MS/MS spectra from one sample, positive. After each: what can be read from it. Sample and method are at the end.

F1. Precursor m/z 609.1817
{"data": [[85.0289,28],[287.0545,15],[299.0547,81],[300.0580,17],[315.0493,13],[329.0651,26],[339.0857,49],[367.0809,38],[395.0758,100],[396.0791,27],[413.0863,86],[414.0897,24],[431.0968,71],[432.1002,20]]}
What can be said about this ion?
Ion C28H33O15+, likely [M+H]+ of C28H32O15; structure open. Estimated probability 0.99. Observed at 3.2 min.
Peaks: 431.0968 C21H19O10+ loss of C7H14O5; 413.0863 C21H17O9+ loss of C7H16O6; 367.0809 C20H15O7+; 339.0857 C19H15O6+; 329.0651 C17H13O7+; 315.0493 C16H11O7+; 299.0547 C16H11O6+; 287.0545 C15H11O6+; 85.0289 C4H5O2+

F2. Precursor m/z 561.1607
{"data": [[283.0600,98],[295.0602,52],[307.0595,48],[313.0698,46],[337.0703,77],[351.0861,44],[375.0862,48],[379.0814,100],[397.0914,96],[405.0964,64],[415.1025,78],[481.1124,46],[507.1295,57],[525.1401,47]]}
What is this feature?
[M+H]+ of C27H28O13; probably cassiaoccidentalin A, CC1OC(c2c(O)cc3oc(-c4ccc(O)cc4)cc(=O)c3c2O)C(OC2OC(C)C(O)C(O)C2O)C(=O)C1O or a near isomer. Class: Flavonoids. Estimated probability 0.73. Observed at 3.2 min.
Peaks: 525.1401 C27H25O11+ loss of 2 H2O; 507.1295 C27H23O10+ loss of 3 H2O; 481.1124 C25H21O10+ loss of C2H8O3; 415.1025 C21H19O9+ loss of C6H10O4; 397.0914 C21H17O8+ loss of C6H12O5; 379.0814 C21H15O7+ loss of C6H14O6; 351.0861 C20H15O6+; 337.0703 C19H13O6+; 313.0698 C17H13O6+; 307.0595 C18H11O5+; 295.0602 C17H11O5+; 283.0600 C16H11O5+

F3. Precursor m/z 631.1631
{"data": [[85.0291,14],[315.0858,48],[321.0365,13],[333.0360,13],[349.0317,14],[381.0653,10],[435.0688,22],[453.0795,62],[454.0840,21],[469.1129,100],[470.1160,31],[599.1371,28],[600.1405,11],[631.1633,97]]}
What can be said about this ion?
Ion C28H32NaO15+, likely [M+Na]+ of C28H32O15; structure open. A better scan would help confirm this. Estimated probability 0.93. Observed at 3.2 min.
Peaks: 631.1633 precursor; 599.1371 C27H28NaO14+ loss of CH4O; 453.0795 C21H18NaO10+ loss of C7H14O5; 435.0688 C21H16NaO9+ loss of C7H16O6; 349.0317 C17H10NaO7+; 333.0360 C17H10NaO6+; 321.0365 C16H10NaO6+; 85.0291 C4H5O2+

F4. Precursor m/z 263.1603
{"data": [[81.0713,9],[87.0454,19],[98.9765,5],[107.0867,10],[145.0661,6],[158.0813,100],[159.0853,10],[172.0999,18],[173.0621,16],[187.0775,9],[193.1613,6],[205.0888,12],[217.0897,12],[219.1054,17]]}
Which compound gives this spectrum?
Best ion formula, uncertain: C11H23N2O5+. A better scan would help confirm this. Estimated probability 0.78. Observed at 3.2 min.
Peaks: 172.0999 C11H12N2+•; 158.0813 C7H12NO3+ loss of C4H11NO2

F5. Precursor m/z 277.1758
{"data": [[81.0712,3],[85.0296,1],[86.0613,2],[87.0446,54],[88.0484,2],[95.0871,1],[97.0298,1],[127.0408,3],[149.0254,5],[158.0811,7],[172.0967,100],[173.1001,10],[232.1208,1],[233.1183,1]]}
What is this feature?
Best ion formula, uncertain: C12H25N2O5+. Estimated probability 0.90. Observed at 3.3 min.
Peaks: 172.0967 C8H14NO3+ loss of C4H11NO2; 158.0811 C7H12NO3+ loss of C5H13NO2; 87.0446 C4H7O2+ loss of C8H18N2O3

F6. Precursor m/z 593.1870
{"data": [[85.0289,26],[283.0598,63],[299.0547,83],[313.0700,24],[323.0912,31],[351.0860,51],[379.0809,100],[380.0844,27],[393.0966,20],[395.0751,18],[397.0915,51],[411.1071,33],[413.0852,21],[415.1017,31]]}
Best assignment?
Ion C28H33O14+, likely [M+H]+ of C28H32O14; structure open. Estimated probability 0.97. Observed at 3.3 min.
Peaks: 415.1017 C21H19O9+ loss of C7H14O5; 411.1071 C22H19O8+ loss of C6H14O6; 397.0915 C21H17O8+ loss of C7H16O6; 351.0860 C20H15O6+; 323.0912 C19H15O5+; 313.0700 C17H13O6+; 299.0547 C16H11O6+; 283.0598 C16H11O5+; 85.0289 C4H5O2+

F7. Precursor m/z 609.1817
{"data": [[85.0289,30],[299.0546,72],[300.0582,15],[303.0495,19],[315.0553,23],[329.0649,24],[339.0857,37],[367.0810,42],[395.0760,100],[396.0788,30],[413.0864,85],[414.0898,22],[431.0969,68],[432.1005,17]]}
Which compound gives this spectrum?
The ion is C28H33O15+. Estimated probability 0.99. Observed at 3.3 min.
Peaks: 431.0969 C21H19O10+ loss of C7H14O5; 413.0864 C21H17O9+ loss of C7H16O6; 367.0810 C20H15O7+; 339.0857 C19H15O6+; 329.0649 C17H13O7+; 315.0553 C9H15O12+; 303.0495 C15H11O7+; 299.0546 C16H11O6+; 85.0289 C4H5O2+

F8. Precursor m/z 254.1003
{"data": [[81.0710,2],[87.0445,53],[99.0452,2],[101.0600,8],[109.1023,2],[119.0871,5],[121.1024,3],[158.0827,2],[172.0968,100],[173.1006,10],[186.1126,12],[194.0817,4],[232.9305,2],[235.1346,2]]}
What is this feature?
[M+Na]+ of C10H17NO5; best candidate, uncertain: 2-[acetyl(2-acetyloxyethyl)amino]ethyl acetate, CC(=O)OCCN(CCOC(C)=O)C(C)=O. Class: Carboxylic acids and derivatives. Estimated probability 0.64. Observed at 3.3 min.
Possible structures for C10H17NO5 [M+Na]+ (probability): 2-[acetyl(2-acetyloxyethyl)amino]ethyl acetate, CC(=O)OCCN(CCOC(C)=O)C(C)=O, p=0.64; other, p=0.36
Peaks: 194.0817 C10H12NO3+ loss of H5NaO2; 186.1126 C9H16NO3+ loss of CHNaO2; 172.0968 C8H14NO3+ loss of C2H3NaO2; 101.0600 C5H9O2+ loss of C5H8NNaO3; 87.0445 C4H7O2+ loss of C6H10NNaO3

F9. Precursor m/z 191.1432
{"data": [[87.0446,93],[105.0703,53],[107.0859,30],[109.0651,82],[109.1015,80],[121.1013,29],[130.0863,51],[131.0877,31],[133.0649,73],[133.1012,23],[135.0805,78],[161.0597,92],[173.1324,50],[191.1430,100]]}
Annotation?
The ion is C13H19O+. Estimated probability 0.99. Observed at 3.3 min.
Possible structures for C13H18O [M+H]+ (probability): 4-(2,6,6-trimethylcyclohex-2-en-1-ylidene)but-3-en-2-one, CC(=O)C=C=C1C(C)=CCCC1(C)C, p=0.36; 4-[(E)-but-2-enylidene]-3,5,5-trimethylcyclohex-2-en-1-one, CC=CC=C1C(C)=CC(=O)CC1(C)C, p=0.07; 4,8,8a-trimethyl-1,4a,5,6-tetrahydronaphthalen-2-one, CC1=CC(=O)CC2(C)C(C)=CCCC12, p=0.04; other, p=0.53
Peaks: 191.1430 precursor; 173.1324 C13H17+ loss of H2O; 135.0805 C9H11O+ loss of C4H8; 133.1012 C10H13+ loss of C3H6O; 133.0649 C9H9O+ loss of C4H10; 121.1013 C9H13+ loss of C4H6O; 109.1015 C8H13+ loss of C5H6O; 109.0651 C7H9O+ loss of C6H10; 107.0859 C8H11+ loss of C5H8O; 105.0703 C8H9+ loss of C5H10O

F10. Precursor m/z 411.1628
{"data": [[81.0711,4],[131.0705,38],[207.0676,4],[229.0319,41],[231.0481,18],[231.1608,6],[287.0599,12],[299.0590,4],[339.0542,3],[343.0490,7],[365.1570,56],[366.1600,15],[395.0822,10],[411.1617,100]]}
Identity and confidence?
Ion C18H28NaO9+, likely [M+Na]+ of C18H28O9; structure open. This ion alone may not settle the call. Estimated probability 0.82. Observed at 3.3 min.
Peaks: 411.1617 precursor; 365.1570 C17H26NaO7+ loss of CH2O2; 231.0481 C7H12NaO7+ loss of C11H16O2; 229.0319 C7H10NaO7+ loss of C11H18O2; 131.0705 C6H11O3+

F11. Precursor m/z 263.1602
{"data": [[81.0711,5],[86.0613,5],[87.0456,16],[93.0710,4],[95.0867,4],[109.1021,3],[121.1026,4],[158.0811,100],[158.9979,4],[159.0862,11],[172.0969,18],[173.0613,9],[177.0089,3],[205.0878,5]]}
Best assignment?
Best ion formula, uncertain: C11H23N2O5+. This ion alone may not settle the call. Estimated probability 0.50. Observed at 3.3 min.
Peaks: 172.0969 C8H14NO3+ loss of C3H9NO2; 158.0811 C7H12NO3+ loss of C4H11NO2

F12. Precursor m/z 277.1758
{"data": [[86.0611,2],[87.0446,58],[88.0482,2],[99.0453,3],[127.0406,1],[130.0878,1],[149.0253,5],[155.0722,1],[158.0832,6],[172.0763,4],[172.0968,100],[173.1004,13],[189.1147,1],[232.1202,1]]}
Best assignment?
Best ion formula, uncertain: C12H25N2O5+. Estimated probability 0.90. Observed at 3.4 min.
Peaks: 172.0968 C8H14NO3+ loss of C4H11NO2; 87.0446 C4H7O2+ loss of C8H18N2O3

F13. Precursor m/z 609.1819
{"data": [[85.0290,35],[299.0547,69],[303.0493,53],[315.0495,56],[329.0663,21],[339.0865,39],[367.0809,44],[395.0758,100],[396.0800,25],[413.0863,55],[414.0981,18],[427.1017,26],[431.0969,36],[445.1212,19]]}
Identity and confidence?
The ion is C28H33O15+. Estimated probability 0.99. Observed at 3.4 min.
Peaks: 445.1212 C15H25O15+ loss of C13H8; 431.0969 C21H19O10+ loss of C7H14O5; 427.1017 C22H19O9+ loss of C6H14O6; 413.0863 C21H17O9+ loss of C7H16O6; 367.0809 C20H15O7+; 339.0865 C19H15O6+; 329.0663 C17H13O7+; 315.0495 C16H11O7+; 303.0493 C15H11O7+; 299.0547 C16H11O6+; 85.0290 C4H5O2+

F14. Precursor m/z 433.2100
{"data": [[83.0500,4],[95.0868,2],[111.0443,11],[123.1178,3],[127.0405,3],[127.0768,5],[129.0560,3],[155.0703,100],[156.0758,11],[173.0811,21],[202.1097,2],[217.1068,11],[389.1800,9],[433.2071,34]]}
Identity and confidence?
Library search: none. No formula scored well. By mass alone: 155.0703 C8H11O3+, 111.0443 C6H7O2+. Observed at 3.4 min.

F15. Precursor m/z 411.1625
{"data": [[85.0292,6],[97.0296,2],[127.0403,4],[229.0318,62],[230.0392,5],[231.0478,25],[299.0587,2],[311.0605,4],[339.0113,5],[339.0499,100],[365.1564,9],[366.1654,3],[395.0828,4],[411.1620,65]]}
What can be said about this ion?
The ion is C18H28NaO9+. This ion alone may not settle the call. Observed at 3.4 min.

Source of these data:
Source: Zea mays
MS platform: Q-Exactive
Health: infected
Method: Q-Exactive LC-MS/MS
Study: 3D-Maize I
Accession: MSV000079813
